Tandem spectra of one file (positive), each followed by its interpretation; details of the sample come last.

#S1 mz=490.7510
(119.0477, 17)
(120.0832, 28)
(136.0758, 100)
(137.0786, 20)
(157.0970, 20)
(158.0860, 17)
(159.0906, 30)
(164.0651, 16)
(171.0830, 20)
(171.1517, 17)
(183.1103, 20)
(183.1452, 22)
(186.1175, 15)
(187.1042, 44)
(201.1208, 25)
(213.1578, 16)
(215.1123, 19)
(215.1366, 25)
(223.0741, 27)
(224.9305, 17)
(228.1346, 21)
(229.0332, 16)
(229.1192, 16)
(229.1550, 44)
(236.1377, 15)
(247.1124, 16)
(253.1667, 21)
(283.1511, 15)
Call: Fragments with one fitting formula: 159.0906 C10H11N2+, 136.0758 C8H10NO+. Often a marker: 159.0906 (tryptophan immonium), 136.0758 (tyrosine immonium); isomers are possible. Formula: undetermined. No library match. Retention time: 227 s.

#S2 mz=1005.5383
(204.0860, 15)
(213.1592, 34) [C11H21N2O2+]
(248.1232, 18)
(284.1352, 22)
(308.2021, 11) [C10H26N7O4+]
(312.2240, 43)
(313.2334, 12) [C14H29N6O2+]
(362.2048, 12)
(385.1859, 35)
(386.1842, 21)
(434.1962, 11)
(447.3007, 12)
(449.2013, 10)
(475.3048, 11)
(513.2482, 18)
(531.2548, 100)
(532.1725, 15)
(532.2559, 33)
(533.2683, 12)
(544.3563, 15)
(546.2873, 17)
(694.3196, 26)
(695.3202, 10)
(737.7477, 11)
(757.5145, 10)
(858.0950, 10)
(859.4781, 11)
(1005.5397, 54) [precursor]
Call: Ion formula probably C50H73N10O12+. Retention time: 294 s.

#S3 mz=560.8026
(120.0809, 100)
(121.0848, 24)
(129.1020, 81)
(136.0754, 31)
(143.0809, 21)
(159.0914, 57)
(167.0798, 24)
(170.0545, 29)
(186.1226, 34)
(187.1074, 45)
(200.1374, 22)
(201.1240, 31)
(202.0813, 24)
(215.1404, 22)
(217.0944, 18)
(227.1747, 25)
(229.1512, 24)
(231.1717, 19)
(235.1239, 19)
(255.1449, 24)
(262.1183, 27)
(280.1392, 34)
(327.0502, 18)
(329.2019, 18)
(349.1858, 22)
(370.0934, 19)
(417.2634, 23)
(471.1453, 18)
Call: Fragments with one fitting formula: 170.0545 C6H8N3O3+, 143.0809 C6H11N2O2+, 120.0809 C8H10N+. Often a marker: 120.0809 (phenylalanine immonium); isomers are possible. Formula: undetermined. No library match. Retention time: 241 s.

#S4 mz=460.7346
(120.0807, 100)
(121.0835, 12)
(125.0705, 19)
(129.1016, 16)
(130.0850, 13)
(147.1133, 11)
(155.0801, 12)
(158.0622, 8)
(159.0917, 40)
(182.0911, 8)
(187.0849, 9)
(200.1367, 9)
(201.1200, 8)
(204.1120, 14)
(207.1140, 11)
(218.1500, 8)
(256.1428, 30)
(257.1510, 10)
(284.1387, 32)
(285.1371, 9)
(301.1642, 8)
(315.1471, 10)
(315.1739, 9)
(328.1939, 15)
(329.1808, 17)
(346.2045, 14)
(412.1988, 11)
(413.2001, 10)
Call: Fragments with one fitting formula: 120.0807 C8H10N+. Often a marker: 120.0807 (phenylalanine immonium); isomers are possible. Formula: undetermined. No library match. Retention time: 242 s.

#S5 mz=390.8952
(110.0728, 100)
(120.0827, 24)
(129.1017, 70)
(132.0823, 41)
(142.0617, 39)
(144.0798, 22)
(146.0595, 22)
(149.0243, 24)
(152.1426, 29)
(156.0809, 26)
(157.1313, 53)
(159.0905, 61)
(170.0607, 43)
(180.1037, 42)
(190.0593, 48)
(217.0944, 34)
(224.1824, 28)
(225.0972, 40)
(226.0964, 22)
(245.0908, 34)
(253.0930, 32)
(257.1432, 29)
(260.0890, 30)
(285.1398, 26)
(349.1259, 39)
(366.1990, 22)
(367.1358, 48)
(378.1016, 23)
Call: Fragments with one fitting formula: 159.0905 C10H11N2+, 156.0809 C11H10N+, 152.1426 C10H18N+, 144.0798 C10H10N+. Often a marker: 159.0905 (tryptophan immonium); isomers are possible. Formula: undetermined. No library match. Retention time: 268 s.

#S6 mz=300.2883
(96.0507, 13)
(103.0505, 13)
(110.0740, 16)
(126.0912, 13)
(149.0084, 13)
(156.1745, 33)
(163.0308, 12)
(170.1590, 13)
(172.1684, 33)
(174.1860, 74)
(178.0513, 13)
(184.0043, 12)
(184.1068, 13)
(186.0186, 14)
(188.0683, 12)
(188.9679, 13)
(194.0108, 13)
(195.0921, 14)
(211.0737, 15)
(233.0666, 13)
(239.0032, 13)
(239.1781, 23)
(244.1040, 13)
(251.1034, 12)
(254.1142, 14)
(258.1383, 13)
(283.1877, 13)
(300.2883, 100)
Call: Ion formula probably C18H38NO2+. Much of the strong signal is not assigned to this ion. Retention time: 246 s.

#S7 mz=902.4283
(103.0543, 5) [C8H7+]
(120.0804, 34) [C8H10N+]
(136.0768, 8)
(199.1070, 11) [C9H15N2O3+]
(207.1118, 17) [C11H15N2O2+]
(227.1017, 26) [C10H15N2O4+]
(228.1021, 8)
(235.1068, 47) [C12H15N2O3+]
(236.1088, 11)
(261.1435, 8)
(283.1428, 11) [C17H19N2O2+]
(311.1336, 8)
(332.1571, 7)
(337.1522, 10)
(338.1533, 5)
(358.1962, 100)
(359.2009, 22)
(360.2033, 7)
(382.1734, 48)
(383.1784, 8)
(514.2166, 5)
(517.2468, 6)
(521.2560, 23)
(545.2374, 10)
(546.2289, 5)
(642.2860, 5)
(668.3273, 5)
(902.4282, 13) [precursor]
Call: Tentatively CC(C)CC(NC(=O)C(CCC(=O)O)NC(=O)C1CCCN1C(=O)C(Cc1ccc(O)cc1)NC(=O)C(Cc1ccccc1)NC(=O)C(Cc1ccc(O)cc1)NC(=O)C(C)N)C(=O)O or a related isomer (C46H59N7O12, [M+H]+). Likely class: Polypeptides. Retention time: 305 s.
Structure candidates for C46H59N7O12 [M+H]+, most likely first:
CC(C)CC(NC(=O)C(CCC(=O)O)NC(=O)C1CCCN1C(=O)C(Cc1ccc(O)cc1)NC(=O)C(Cc1ccccc1)NC(=O)C(Cc1ccc(O)cc1)NC(=O)C(C)N)C(=O)O (0.40)
something else (0.60)

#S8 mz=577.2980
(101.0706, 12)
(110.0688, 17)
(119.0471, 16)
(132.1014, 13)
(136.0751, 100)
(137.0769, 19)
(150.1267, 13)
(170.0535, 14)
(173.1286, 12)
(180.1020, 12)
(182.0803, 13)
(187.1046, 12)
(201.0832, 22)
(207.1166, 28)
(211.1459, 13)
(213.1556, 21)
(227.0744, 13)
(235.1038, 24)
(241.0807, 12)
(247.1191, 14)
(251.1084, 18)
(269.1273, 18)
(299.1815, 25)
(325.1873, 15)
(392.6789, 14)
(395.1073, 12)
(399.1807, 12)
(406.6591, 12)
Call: Fragments with one fitting formula: 150.1267 C10H16N+, 101.0706 C4H9N2O+. Formula: undetermined. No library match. Retention time: 259 s.

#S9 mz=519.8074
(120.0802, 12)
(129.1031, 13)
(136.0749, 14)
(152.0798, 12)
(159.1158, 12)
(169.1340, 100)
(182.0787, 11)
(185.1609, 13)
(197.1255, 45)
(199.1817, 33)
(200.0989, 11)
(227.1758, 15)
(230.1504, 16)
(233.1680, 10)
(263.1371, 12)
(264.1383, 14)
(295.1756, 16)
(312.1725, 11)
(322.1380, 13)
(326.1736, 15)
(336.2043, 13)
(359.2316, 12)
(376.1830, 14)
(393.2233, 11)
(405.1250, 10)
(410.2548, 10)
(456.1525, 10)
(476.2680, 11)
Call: Fragments with one fitting formula: 169.1340 C9H17N2O+, 159.1158 C12H15+, 120.0802 C8H10N+. Formula: undetermined. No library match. Retention time: 272 s.

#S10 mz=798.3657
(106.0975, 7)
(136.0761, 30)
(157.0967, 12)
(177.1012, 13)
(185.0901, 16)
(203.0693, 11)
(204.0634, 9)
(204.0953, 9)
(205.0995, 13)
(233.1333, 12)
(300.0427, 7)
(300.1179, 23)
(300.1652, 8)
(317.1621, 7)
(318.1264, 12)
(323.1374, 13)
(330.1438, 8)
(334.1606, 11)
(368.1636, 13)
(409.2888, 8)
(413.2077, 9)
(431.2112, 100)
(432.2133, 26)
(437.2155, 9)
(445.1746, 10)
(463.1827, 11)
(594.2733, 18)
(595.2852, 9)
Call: Fragments with one fitting formula: 136.0761 C8H10NO+, 106.0975 C3H12N3O+. Often a marker: 136.0761 (tyrosine immonium); isomers are possible. Formula: undetermined. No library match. Retention time: 265 s.

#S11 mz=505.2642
(114.0546, 15) [C5H8NO2+]
(120.0773, 16) [C3H10N3O2+]
(129.0980, 28)
(136.0770, 12)
(175.1219, 14) [C11H15N2+]
(181.0494, 13)
(182.0794, 12)
(183.1107, 22)
(185.0949, 11) [C13H13O+]
(186.1229, 12) [C8H16N3O2+]
(202.1205, 34)
(225.1220, 41) [C11H17N2O3+]
(231.1014, 33) [C14H15O3+]
(235.1478, 14) [C18H19+]
(241.0911, 14) [C9H13N4O4+]
(245.1605, 13) [C10H21N4O3+]
(248.1273, 100) [C14H18NO3+]
(249.1322, 12)
(265.1543, 31) [C14H21N2O3+]
(273.1324, 12)
(274.0998, 12) [C19H14O2+•]
(275.1364, 16) [C15H19N2O3+]
(281.1516, 18) [C19H21O2+]
(293.1492, 26) [C15H21N2O4+]
(347.1915, 14) [C14H27N4O6+]
(359.1057, 15)
(371.1418, 13)
(392.2075, 18) [C21H30NO6+]
Call: C25H37N4O7+; most likely C25H36N4O7 as [M+H]+. No structure assigned. A better scan would help confirm this. Retention time: 279 s.

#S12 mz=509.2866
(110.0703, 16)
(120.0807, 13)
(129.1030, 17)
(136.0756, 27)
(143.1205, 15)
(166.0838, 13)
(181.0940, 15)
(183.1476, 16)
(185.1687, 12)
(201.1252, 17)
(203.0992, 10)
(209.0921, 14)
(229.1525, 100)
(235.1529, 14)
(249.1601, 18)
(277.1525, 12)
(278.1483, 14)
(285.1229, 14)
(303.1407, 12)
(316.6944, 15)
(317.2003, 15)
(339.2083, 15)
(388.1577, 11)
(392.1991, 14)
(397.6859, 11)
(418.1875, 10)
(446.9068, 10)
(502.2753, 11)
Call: Fragments with one fitting formula: 120.0807 C8H10N+, 110.0703 C5H8N3+. Often a marker: 110.0703 (histidine immonium); isomers are possible. Formula: undetermined. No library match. Retention time: 243 s.

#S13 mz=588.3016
(101.0690, 7)
(120.0804, 23) [C8H10N+]
(136.0771, 7)
(137.0745, 7)
(159.0877, 8) [C5H11N4O2+]
(166.0851, 19) [C9H12NO2+]
(169.1334, 100) [C9H17N2O+]
(170.1370, 15)
(173.1270, 6) [C8H17N2O2+]
(181.0962, 21) [C9H13N2O2+]
(197.1284, 41) [C10H17N2O2+]
(198.1290, 7)
(199.1167, 7)
(209.0917, 29) [C10H13N2O3+]
(215.1384, 11) [C10H19N2O3+]
(217.0794, 8)
(228.1046, 7)
(229.1200, 12) [C13H15N3O+•]
(244.0871, 6)
(263.1394, 54) [C14H19N2O3+]
(263.1811, 6)
(264.1456, 12)
(277.1173, 7) [C14H17N2O4+]
(326.1693, 46) [C15H24N3O5+]
(374.1718, 25)
(374.1993, 10)
(392.1802, 8) [C19H26N3O6+]
(588.3008, 12) [precursor]
Call: [M+H]+ of C29H41N5O8; probably CC(C)C(NC(=O)C1CCCN1)C(=O)NC(CCC(=O)O)C(=O)N1CCCC1C(=O)NC(Cc1ccccc1)C(=O)O or a near isomer. Likely class: Polypeptides. Retention time: 234 s.
Structure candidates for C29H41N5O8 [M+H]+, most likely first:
CC(C)C(NC(=O)C1CCCN1)C(=O)NC(CCC(=O)O)C(=O)N1CCCC1C(=O)NC(Cc1ccccc1)C(=O)O (0.76)
something else (0.24)

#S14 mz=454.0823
(119.0718, 5)
(129.1029, 7) [C6H13N2O+]
(130.0653, 7) [C9H8N+]
(133.0776, 10) [C7H14Cl+]
(144.9504, 100) [C5H2ClOS+]
(145.0746, 7) [C9H9N2+]
(145.9535, 9)
(146.0833, 13) [C9H10N2+•]
(146.9469, 33) [C4ClO4+]
(147.0916, 8) [C9H11N2+]
(156.0780, 5)
(173.1055, 10)
(203.1145, 5)
(209.0902, 18) [C10H13N2O3+]
(210.0941, 7)
(223.1074, 6)
(223.1542, 6)
(249.1248, 13)
(255.1016, 5)
(264.1404, 6)
(269.1218, 5)
(272.1160, 6)
(307.0538, 5)
(309.1295, 5)
(378.0630, 5)
(389.7075, 5)
(445.1900, 5)
(454.0758, 15)
Call: Tentatively O=C(O)COCCNc1ccc(N2CC(CNC(=O)c3ccc(Cl)s3)OC2=O)cc1 or a related isomer (C19H20ClN3O6S, [M+H]+). Likely class: Benzene and substituted derivatives. Retention time: 297 s.
Structure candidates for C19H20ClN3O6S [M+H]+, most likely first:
O=C(O)COCCNc1ccc(N2CC(CNC(=O)c3ccc(Cl)s3)OC2=O)cc1 (0.38)
O=C(NCC1CN(c2ccc(N(CCO)C(=O)CO)cc2)C(=O)O1)c1ccc(Cl)s1 (0.18)
something else (0.44)

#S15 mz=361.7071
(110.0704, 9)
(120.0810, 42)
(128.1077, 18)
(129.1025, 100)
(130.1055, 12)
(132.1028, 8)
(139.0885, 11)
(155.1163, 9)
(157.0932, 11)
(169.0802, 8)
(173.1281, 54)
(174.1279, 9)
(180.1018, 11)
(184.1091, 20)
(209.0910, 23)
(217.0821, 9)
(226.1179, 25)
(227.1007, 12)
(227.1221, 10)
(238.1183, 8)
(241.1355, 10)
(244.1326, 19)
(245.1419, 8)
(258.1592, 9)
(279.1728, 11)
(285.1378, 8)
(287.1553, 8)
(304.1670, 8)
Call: Fragments with one fitting formula: 129.1025 C6H13N2O+, 120.0810 C8H10N+, 110.0704 C5H8N3+. Often a marker: 120.0810 (phenylalanine immonium); isomers are possible. Formula: undetermined. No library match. Retention time: 252 s.

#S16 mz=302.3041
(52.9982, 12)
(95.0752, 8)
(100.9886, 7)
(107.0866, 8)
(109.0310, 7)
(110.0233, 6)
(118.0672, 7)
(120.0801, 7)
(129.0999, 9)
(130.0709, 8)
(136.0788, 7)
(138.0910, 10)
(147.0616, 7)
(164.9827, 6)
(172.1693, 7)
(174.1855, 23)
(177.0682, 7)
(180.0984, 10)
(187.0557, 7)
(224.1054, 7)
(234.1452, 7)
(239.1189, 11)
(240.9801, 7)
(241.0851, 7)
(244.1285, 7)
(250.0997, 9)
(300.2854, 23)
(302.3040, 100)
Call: Ion formula probably C18H40NO2+. Retention time: 248 s.

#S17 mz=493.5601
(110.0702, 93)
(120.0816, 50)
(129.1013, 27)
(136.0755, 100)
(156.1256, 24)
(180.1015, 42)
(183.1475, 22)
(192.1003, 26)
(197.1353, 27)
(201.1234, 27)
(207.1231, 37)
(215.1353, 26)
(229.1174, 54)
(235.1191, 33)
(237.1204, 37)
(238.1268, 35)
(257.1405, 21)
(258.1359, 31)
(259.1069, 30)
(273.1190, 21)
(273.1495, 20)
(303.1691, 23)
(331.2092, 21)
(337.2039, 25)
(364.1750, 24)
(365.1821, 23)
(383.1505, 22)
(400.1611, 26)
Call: Fragments with one fitting formula: 110.0702 C5H8N3+. Often a marker: 110.0702 (histidine immonium); isomers are possible. Formula: undetermined. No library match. Retention time: 266 s.

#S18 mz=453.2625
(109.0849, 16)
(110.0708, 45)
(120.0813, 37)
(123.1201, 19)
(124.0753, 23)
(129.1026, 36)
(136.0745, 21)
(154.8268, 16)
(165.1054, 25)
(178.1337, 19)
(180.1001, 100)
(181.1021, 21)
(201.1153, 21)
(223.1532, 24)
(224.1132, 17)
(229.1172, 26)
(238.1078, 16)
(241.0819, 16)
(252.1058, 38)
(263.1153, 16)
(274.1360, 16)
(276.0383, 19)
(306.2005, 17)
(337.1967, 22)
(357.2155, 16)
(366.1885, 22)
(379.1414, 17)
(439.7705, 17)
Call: Fragments with one fitting formula: 129.1026 C6H13N2O+, 120.0813 C8H10N+. Often a marker: 120.0813 (phenylalanine immonium); isomers are possible. Formula: undetermined. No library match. Retention time: 276 s.

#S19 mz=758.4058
(169.0942, 7)
(171.1134, 8) [C8H15N2O2+]
(199.1056, 22) [C7H13N5O2+•]
(217.1340, 24) [C13H17N2O+]
(227.1029, 40)
(229.1189, 6)
(245.1270, 20) [C14H17N2O2+]
(245.1585, 8)
(247.1272, 16) [C10H19N2O5+]
(268.1649, 32) [C13H22N3O3+]
(269.1677, 7)
(273.1548, 7) [C11H21N4O4+]
(304.1756, 10)
(326.1719, 12)
(344.1816, 100)
(345.1837, 41)
(387.2350, 6)
(418.1632, 6) [C25H24NO5+]
(422.1847, 7) [C15H28N5O9+]
(471.2215, 9)
(472.2264, 6)
(512.2916, 7) [C20H42N5O10+]
(588.3024, 41)
(589.3008, 26) [C32H45O10+]
(589.3960, 10) [C32H53N4O6+]
(590.3104, 10)
(661.3414, 7) [C33H49N4O10+ loss of C4H7N3]
(758.4105, 19) [precursor]
Call: C37H56N7O10+; most likely C37H55N7O10 as [M+H]+. No structure assigned. Likely class: Carboxylic acids and derivatives. Retention time: 275 s.
Structure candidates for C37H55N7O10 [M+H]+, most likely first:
CC(NC(=O)C(N)C(C)C)C(=O)N1CCCC1C(=O)NC(Cc1ccccc1)C(=O)N1CCCC1C(=O)NC(CCC(=O)O)C(=O)NC(C(=O)O)C(C)C (in silico) (0.22)
something else (0.78)

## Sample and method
The study covers: Homo sapiens, Rattus norvegicus
MS platform: maXis
Preparation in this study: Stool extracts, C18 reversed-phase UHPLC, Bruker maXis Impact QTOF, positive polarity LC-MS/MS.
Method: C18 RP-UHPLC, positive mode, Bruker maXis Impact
Material: stool
Data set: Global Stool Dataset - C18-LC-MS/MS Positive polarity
